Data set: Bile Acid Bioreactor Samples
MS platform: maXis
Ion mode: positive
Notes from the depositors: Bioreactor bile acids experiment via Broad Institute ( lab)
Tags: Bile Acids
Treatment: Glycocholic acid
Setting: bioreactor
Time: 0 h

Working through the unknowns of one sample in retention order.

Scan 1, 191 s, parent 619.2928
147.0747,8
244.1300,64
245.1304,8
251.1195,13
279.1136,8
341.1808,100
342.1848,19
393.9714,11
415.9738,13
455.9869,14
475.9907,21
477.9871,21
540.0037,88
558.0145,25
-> C29H43N6O7S+; most likely C29H42N6O7S as [M+H]+. No structure assigned.

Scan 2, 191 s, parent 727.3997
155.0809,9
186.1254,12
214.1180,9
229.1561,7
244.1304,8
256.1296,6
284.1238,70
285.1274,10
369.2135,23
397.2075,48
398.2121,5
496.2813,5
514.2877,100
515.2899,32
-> Tentative composition C32H55N8O11+.
Annotated peaks: 155.0809 C7H11N2O2+ | 214.1180 C9H16N3O3+

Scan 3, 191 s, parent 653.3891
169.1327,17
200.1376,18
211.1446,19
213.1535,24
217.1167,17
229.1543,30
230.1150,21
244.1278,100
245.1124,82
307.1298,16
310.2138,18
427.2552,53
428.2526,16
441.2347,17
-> C31H53N6O9+; most likely C31H52N6O9 as [M+H]+. No structure assigned.
Annotated peaks: 169.1327 C9H17N2O+ | 211.1446 C11H19N2O2+ | 229.1543 C11H21N2O3+
Chance of each structure for C31H52N6O9 [M+H]+: 0.33 CC(C)CC(NC(=O)C(N)C(C)C)C(=O)N1CCCC1C(=O)NC(C(=O)N1CCCC1C(=O)NC(CCC(=O)O)C(=O)O)C(C)C | 0.67 other

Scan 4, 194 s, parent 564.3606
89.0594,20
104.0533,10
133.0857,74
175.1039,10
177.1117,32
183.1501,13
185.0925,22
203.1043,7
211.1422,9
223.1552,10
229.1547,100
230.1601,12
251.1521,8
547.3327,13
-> Tentative composition C24H54NO13+. Some main peaks are unassigned, so the spectrum may be mixed.

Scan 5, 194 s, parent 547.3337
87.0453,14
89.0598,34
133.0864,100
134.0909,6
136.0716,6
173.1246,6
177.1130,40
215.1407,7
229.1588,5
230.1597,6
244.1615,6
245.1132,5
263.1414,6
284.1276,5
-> Likely dodecaethylene glycol, OCCOCCOCCOCCOCCOCCOCCOCCOCCOCCOCCOCCO (C24H50O13, [M+H]+).
Annotated peaks: 87.0453 C4H7O2+ | 89.0598 C4H9O2+ | 133.0864 C6H13O3+ | 177.1130 C8H17O4+ | 215.1407 C15H19O+ | 229.1588 C16H21O+ | 263.1414 C19H19O+
Chance of each structure for C24H50O13 [M+H]+: 0.84 dodecaethylene glycol, OCCOCCOCCOCCOCCOCCOCCOCCOCCOCCOCCOCCO | 0.16 other

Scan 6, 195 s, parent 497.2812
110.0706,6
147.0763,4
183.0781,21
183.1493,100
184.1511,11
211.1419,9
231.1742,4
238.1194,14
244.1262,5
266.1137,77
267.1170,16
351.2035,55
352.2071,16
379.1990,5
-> C23H38N5O7+; most likely C23H37N5O7 as [M+H]+. No structure assigned. Likely class: Polypeptides. The selected precursor is its M+1 isotope peak.

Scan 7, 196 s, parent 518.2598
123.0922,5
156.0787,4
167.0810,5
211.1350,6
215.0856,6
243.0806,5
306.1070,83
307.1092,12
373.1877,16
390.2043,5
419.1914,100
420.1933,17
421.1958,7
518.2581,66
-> C23H37N5NaO7+; most likely C23H37N5O7 as [M+Na]+. No structure assigned.
Annotated peaks: 123.0922 C7H11N2+ | 156.0787 C9H11NNa+ | 518.2581 C23H37N5NaO7+ (precursor)

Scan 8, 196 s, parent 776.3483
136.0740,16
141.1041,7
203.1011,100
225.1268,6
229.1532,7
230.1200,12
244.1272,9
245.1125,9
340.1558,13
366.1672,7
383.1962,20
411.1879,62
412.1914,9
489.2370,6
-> C35H50N7O13+; most likely C35H49N7O13 as [M+H]+. No structure assigned. A better scan would help confirm this.
Annotated peaks: 225.1268 C16H17O+ | 229.1532 C11H21N2O3+

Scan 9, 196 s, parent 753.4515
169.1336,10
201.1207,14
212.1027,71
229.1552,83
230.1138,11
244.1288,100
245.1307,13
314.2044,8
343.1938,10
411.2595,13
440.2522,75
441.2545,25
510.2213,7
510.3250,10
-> C35H61N8O10+; most likely C35H60N8O10 as [M+H]+. No structure assigned.
Annotated peaks: 169.1336 C9H17N2O+ | 212.1027 C9H14N3O3+ | 229.1552 C11H21N2O3+ | 510.2213 C22H32N5O9+

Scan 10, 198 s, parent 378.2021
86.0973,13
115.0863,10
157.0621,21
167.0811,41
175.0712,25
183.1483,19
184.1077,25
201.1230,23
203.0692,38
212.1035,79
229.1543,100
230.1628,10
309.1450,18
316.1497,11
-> Likely magnesium adduct ion: MgC18H30N2O5+.

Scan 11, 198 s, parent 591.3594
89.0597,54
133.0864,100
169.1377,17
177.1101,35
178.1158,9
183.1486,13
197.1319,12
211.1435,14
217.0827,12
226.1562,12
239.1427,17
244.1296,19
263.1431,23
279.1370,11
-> Likely HO-PEG13-OH, OCCOCCOCCOCCOCCOCCOCCOCCOCCOCCOCCOCCOCCO (C26H54O14, [M+H]+).
Annotated peaks: 89.0597 C4H9O2+ | 133.0864 C6H13O3+ | 177.1101 C8H17O4+ | 197.1319 C15H17+ | 239.1427 C17H19O+ | 263.1431 C19H19O+ | 279.1370 C19H19O2+
Chance of each structure for C26H54O14 [M+H]+: 0.83 HO-PEG13-OH, OCCOCCOCCOCCOCCOCCOCCOCCOCCOCCOCCOCCOCCO | 0.17 other

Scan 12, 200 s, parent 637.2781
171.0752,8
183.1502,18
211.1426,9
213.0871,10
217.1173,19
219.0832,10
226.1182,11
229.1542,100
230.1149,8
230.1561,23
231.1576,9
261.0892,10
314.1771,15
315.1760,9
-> Tentative composition C26H45N4O12S+.
Annotated peaks: 171.0752 C7H11N2O3+ | 183.1502 C10H19N2O+ | 211.1426 C11H19N2O2+ | 213.0871 C9H13N2O4+ | 217.1173 C9H17N2O4+ | 219.0832 C13H15OS+ | 226.1182 C10H16N3O3+ | 229.1542 C11H21N2O3+

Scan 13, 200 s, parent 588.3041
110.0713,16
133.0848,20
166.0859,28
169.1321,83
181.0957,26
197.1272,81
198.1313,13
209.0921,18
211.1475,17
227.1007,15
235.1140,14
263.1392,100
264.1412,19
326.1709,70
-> Tentatively CC(C)C(NC(=O)C1CCCN1)C(=O)NC(CCC(=O)O)C(=O)N1CCCC1C(=O)NC(Cc1ccccc1)C(=O)O or a related isomer (C29H41N5O8, [M+H]+).
Annotated peaks: 110.0713 C5H8N3+ | 166.0859 C9H12NO2+ | 197.1272 C10H17N2O2+ | 209.0921 C10H13N2O3+ | 211.1475 C16H19+ | 235.1140 C17H15O+ | 263.1392 C14H19N2O3+ | 326.1709 C15H24N3O5+
Chance of each structure for C29H41N5O8 [M+H]+: 0.38 CC(C)C(NC(=O)C1CCCN1)C(=O)NC(CCC(=O)O)C(=O)N1CCCC1C(=O)NC(Cc1ccccc1)C(=O)O | 0.04 CC(C)C(N)C(=O)N1CCCC1C(=O)NC(CCC(=O)O)C(=O)N1CCCC1C(=O)NC(Cc1ccccc1)C(=O)O (in silico) | 0.58 other

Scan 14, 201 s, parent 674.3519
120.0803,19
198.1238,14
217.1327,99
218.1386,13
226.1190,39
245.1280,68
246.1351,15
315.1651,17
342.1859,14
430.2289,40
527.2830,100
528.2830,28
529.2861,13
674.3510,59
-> Likely CC(C)C(NC(=O)C(CO)NC(=O)C(CCC(N)=O)NC(=O)C1CCCN1C(=O)C1CCCN1C(=O)C(N)Cc1ccccc1)C(=O)O or a close isomer (C32H47N7O9, [M+H]+). Likely class: Polypeptides.
Annotated peaks: 120.0803 C8H10N+ | 198.1238 C9H16N3O2+ | 217.1327 C13H17N2O+ | 226.1190 C10H16N3O3+ | 245.1280 C14H17N2O2+ | 674.3510 C32H48N7O9+ (precursor)
Chance of each structure for C32H47N7O9 [M+H]+: 0.72 CC(C)C(NC(=O)C(CO)NC(=O)C(CCC(N)=O)NC(=O)C1CCCN1C(=O)C1CCCN1C(=O)C(N)Cc1ccccc1)C(=O)O | 0.28 other

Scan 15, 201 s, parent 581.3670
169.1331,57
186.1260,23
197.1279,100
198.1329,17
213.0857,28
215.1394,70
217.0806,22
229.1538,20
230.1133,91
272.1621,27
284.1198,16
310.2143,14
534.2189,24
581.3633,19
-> Tentatively CC(C)CC(NC(=O)C(NC(=O)C1CCCN1)C(C)C)C(=O)NCC(=O)N1CCCC1C(=O)NC(C(=O)O)C(C)C or a related isomer (C28H48N6O7, [M+H]+).
Annotated peaks: 169.1331 C9H17N2O+ | 186.1260 C13H16N+ | 197.1279 C10H17N2O2+ | 215.1394 C10H19N2O3+ | 229.1538 C11H21N2O3+ | 230.1133 C9H16N3O4+ | 581.3633 C28H49N6O7+ (precursor)
Chance of each structure for C28H48N6O7 [M+H]+: 0.41 CC(C)CC(NC(=O)C(NC(=O)C1CCCN1)C(C)C)C(=O)NCC(=O)N1CCCC1C(=O)NC(C(=O)O)C(C)C | 0.59 other

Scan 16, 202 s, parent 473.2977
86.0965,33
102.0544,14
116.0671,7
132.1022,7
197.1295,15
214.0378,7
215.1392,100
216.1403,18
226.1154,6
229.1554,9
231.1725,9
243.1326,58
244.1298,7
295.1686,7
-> C22H41N4O7+; most likely C22H40N4O7 as [M+H]+. No structure assigned. A better scan would help confirm this.
Annotated peaks: 86.0965 C5H12N+ | 102.0544 C4H8NO2+ | 132.1022 C6H14NO2+ | 197.1295 C10H17N2O2+ | 215.1392 C10H19N2O3+ | 229.1554 C11H21N2O3+ | 244.1298 C10H18N3O4+

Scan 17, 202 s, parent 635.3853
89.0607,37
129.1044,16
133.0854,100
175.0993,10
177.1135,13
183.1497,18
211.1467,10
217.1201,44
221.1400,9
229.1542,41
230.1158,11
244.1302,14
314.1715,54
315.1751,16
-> Likely HO-PEG14-OH, OCCOCCOCCOCCOCCOCCOCCOCCOCCOCCOCCOCCOCCOCCO (C28H58O15, [M+H]+).
Annotated peaks: 89.0607 C4H9O2+ | 133.0854 C6H13O3+ | 177.1135 C8H17O4+ | 211.1467 C16H19+ | 217.1201 C14H17O2+ | 221.1400 C10H21O5+
Chance of each structure for C28H58O15 [M+H]+: 0.83 HO-PEG14-OH, OCCOCCOCCOCCOCCOCCOCCOCCOCCOCCOCCOCCOCCOCCO | 0.17 other

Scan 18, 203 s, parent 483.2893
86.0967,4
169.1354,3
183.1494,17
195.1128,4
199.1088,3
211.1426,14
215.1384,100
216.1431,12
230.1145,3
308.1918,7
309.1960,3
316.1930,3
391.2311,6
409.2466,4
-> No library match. Formula candidates: C25H43N2O5S+ 0.08.

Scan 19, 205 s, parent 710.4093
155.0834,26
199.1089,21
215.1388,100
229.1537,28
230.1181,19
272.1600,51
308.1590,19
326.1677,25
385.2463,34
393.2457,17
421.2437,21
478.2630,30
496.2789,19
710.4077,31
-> Tentatively CC(C)CC(NC(=O)C(NC(=O)C1CCCN1C(=O)C(N)CCC(=O)O)C(C)C)C(=O)NCC(=O)N1CCCC1C(=O)NC(C(=O)O)C(C)C or a related isomer (C33H55N7O10, [M+H]+). Likely class: Polypeptides. A better scan would help confirm this.
Annotated peaks: 199.1089 C9H15N2O3+ | 215.1388 C10H19N2O3+ | 229.1537 C11H21N2O3+ | 496.2789 C23H38N5O7+ | 710.4077 C33H56N7O10+ (precursor)
Chance of each structure for C33H55N7O10 [M+H]+: 0.58 CC(C)CC(NC(=O)C(NC(=O)C1CCCN1C(=O)C(N)CCC(=O)O)C(C)C)C(=O)NCC(=O)N1CCCC1C(=O)NC(C(=O)O)C(C)C | 0.42 other

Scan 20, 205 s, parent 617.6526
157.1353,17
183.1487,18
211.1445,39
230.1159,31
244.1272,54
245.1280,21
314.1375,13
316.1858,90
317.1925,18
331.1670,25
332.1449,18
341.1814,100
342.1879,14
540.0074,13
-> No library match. No formula scored well. Low-mass fragments fit 157.1353 C8H17N2O+.

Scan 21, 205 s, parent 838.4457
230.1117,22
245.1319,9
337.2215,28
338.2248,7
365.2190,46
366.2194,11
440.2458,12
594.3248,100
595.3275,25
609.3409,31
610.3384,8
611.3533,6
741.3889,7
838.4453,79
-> Tentatively CCC(C)C(NC(=O)C1CCCN1C(=O)CNC(=O)C1CCCN1C(=O)C(Cc1ccccc1)NC(=O)C1CCCN1)C(=O)N1CCCC1C(=O)NC(CC(N)=O)C(=O)O or a related isomer (C41H59N9O10, [M+H]+). Likely class: Peptidomimetics.
Chance of each structure for C41H59N9O10 [M+H]+: 0.51 CCC(C)C(NC(=O)C1CCCN1C(=O)CNC(=O)C1CCCN1C(=O)C(Cc1ccccc1)NC(=O)C1CCCN1)C(=O)N1CCCC1C(=O)NC(CC(N)=O)C(=O)O | 0.05 CC(C)CC(NC(=O)C1CCCN1C(=O)CNC(=O)C1CCCN1C(=O)C(Cc1ccccc1)NC(=O)C1CCCN1)C(=O)N1CCCC1C(=O)NC(CC(N)=O)C(=O)O (in silico) | 0.44 other

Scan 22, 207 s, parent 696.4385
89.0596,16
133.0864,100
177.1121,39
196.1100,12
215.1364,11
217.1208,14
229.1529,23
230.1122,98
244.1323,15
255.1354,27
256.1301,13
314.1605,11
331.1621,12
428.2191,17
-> Tentatively HO-PEG15-OH, OCCOCCOCCOCCOCCOCCOCCOCCOCCOCCOCCOCCOCCOCCOCCO (C30H62O16, [M+NH4]+). Likely class: Organooxygen compounds. A better scan would help confirm this.
Annotated peaks: 89.0596 C4H9O2+ | 133.0864 C6H13O3+ | 177.1121 C8H17O4+ | 217.1208 C14H17O2+ | 244.1323 C15H18NO2+ | 255.1354 C17H19O2+ | 314.1605 C15H24NO6+
Chance of each structure for C30H62O16 [M+NH4]+: 0.67 HO-PEG15-OH, OCCOCCOCCOCCOCCOCCOCCOCCOCCOCCOCCOCCOCCOCCOCCO | 0.33 other

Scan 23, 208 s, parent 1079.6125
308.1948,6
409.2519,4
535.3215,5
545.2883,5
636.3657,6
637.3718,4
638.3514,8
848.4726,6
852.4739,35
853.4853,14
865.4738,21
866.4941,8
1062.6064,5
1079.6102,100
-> Tentative composition C49H83N12O15+.
Chance of each structure for C49H82N12O15 [M+H]+: 0.10 CCC(C)C(NC(=O)C(N)CC(N)=O)C(=O)N1CCCC1C(=O)N1CCCC1C(=O)NC(CC(C)C)C(=O)NC(C(=O)NC(CCC(N)=O)C(=O)NC(C(=O)N1CCCC1C(=O)NC(C(=O)O)C(C)C)C(C)O)C(C)O | 0.90 other

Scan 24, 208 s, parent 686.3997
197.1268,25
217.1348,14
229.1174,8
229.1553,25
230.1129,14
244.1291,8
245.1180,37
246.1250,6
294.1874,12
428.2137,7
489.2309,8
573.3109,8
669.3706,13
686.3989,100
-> Tentatively CCC(C)C(NC(=O)C1CCCN1C(=O)C(Cc1ccccc1)NC(=O)C1CCCN1C(=O)CNC(=O)C(N)CCCNC(=N)N)C(=O)O or a related isomer (C33H51N9O7, [M+H]+). Likely class: Polypeptides. A better scan would help confirm this.
Annotated peaks: 217.1348 C13H17N2O+ | 229.1553 C11H21N2O3+ | 573.3109 C27H41N8O6+ | 669.3706 C33H49N8O7+ (NH3 lost) | 686.3989 C33H52N9O7+ (precursor)
Chance of each structure for C33H51N9O7 [M+H]+: 0.64 CCC(C)C(NC(=O)C1CCCN1C(=O)C(Cc1ccccc1)NC(=O)C1CCCN1C(=O)CNC(=O)C(N)CCCNC(=N)N)C(=O)O | 0.36 other

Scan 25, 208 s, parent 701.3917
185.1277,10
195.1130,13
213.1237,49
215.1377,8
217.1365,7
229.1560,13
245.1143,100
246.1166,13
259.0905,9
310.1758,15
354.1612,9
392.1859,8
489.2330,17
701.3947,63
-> Tentatively HO-PEG15-OH, OCCOCCOCCOCCOCCOCCOCCOCCOCCOCCOCCOCCOCCOCCOCCO (C30H62O16, [M+Na]+). Likely class: Organooxygen compounds. Another ion of the same compound would help confirm this.

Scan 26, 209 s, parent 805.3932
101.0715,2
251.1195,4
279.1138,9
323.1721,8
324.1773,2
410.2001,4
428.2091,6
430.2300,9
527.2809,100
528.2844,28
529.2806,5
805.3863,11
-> C37H57N8O10S+; most likely C37H56N8O10S as [M+H]+. No structure assigned.
Chance of each structure for C37H56N8O10S [M+H]+: 0.21 CSCCC(N)C(=O)NC(Cc1ccccc1)C(=O)N1CCCC1C(=O)N1CCCC1C(=O)NC(CCC(N)=O)C(=O)NC(CO)C(=O)NC(C(=O)O)C(C)C (in silico) | 0.79 other

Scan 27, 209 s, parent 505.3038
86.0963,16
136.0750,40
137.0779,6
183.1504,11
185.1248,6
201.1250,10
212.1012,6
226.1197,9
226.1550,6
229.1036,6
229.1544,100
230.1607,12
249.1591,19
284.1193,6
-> Tentatively CCC(C)C(NC(=O)C1CCCN1C(=O)C(NC(=O)C(N)Cc1ccc(O)cc1)C(C)CC)C(=O)O or a related isomer (C26H40N4O6, [M+H]+). A better scan would help confirm this.
Annotated peaks: 86.0963 C5H12N+ | 136.0750 C8H10NO+ | 183.1504 C10H19N2O+ | 212.1012 C9H14N3O3+ | 226.1197 C10H16N3O3+ | 226.1550 C11H20N3O2+ | 229.1036 C18H13+ | 229.1544 C11H21N2O3+ | 249.1591 C14H21N2O2+
Chance of each structure for C26H40N4O6 [M+H]+: 0.34 CCC(C)C(NC(=O)C1CCCN1C(=O)C(NC(=O)C(N)Cc1ccc(O)cc1)C(C)CC)C(=O)O | 0.03 CCC(C)C(NC(=O)C1CCCN1C(=O)C(CC(C)C)NC(=O)C(N)Cc1ccc(O)cc1)C(=O)O (in silico) | 0.63 other

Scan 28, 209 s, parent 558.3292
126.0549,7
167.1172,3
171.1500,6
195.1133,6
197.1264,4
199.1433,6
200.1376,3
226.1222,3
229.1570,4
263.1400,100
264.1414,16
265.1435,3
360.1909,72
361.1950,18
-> Likely CC(C)C(N)C(=O)NC(C(=O)N1CCCC1C(=O)N1CCCC1C(=O)NC(Cc1ccccc1)C(=O)O)C(C)C or a close isomer (C29H43N5O6, [M+H]+). Likely class: Polypeptides.
Annotated peaks: 126.0549 C6H8NO2+ | 171.1500 C9H19N2O+ | 195.1133 C10H15N2O2+ | 199.1433 C10H19N2O2+
Chance of each structure for C29H43N5O6 [M+H]+: 0.76 CC(C)C(N)C(=O)NC(C(=O)N1CCCC1C(=O)N1CCCC1C(=O)NC(Cc1ccccc1)C(=O)O)C(C)C | 0.24 other

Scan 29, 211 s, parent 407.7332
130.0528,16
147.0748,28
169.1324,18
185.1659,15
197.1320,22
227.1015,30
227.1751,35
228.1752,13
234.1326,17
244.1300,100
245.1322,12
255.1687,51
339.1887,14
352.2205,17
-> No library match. No formula scored well. Low-mass fragments fit 147.0748 C5H11N2O3+.
